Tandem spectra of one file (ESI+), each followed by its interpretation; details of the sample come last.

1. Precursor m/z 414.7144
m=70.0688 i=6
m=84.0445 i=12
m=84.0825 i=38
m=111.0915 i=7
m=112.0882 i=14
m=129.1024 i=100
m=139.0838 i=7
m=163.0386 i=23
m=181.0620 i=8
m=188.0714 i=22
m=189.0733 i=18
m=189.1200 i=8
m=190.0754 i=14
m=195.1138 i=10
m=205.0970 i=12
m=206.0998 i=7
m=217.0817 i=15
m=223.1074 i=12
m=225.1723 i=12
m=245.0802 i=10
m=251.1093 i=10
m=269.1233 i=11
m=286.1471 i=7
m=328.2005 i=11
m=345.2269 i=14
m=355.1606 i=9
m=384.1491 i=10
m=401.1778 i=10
Fragments with one fitting formula: 111.0915 C6H11N2+, 84.0445 C4H6NO+. Elutes at 51 s.

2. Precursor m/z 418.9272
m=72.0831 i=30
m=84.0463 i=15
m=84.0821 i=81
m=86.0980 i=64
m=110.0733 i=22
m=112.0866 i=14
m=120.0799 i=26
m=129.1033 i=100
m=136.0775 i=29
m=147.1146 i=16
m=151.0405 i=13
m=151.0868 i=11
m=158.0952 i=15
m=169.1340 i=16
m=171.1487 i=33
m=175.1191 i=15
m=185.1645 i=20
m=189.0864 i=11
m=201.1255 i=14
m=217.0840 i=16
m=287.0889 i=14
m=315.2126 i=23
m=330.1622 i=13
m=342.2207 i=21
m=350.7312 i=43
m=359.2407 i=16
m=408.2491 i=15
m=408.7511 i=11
Fragments with one fitting formula: 169.1340 C9H17N2O+, 151.0868 C8H11N2O+, 112.0866 C5H10N3+. Elutes at 155 s.

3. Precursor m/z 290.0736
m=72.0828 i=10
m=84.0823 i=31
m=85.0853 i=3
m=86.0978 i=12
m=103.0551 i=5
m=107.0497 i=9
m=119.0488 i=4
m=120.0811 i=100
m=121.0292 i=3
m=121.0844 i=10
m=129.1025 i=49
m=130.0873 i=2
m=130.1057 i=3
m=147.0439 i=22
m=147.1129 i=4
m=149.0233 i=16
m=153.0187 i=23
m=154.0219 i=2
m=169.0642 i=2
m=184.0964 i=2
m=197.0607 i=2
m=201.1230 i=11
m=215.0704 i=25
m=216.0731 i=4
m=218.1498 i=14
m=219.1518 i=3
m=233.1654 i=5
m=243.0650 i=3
Fragments with one fitting formula: 107.0497 C7H7O+. Elutes at 169 s.

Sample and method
Source: Solanum tuberosum
Instrument: maXis
Study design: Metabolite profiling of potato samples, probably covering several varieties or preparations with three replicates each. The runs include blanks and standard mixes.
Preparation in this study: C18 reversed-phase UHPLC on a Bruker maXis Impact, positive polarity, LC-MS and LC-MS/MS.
Sample metadata: method: C18 RP-UHPLC, positive mode, maXis Impact
Project: Food potato 2018
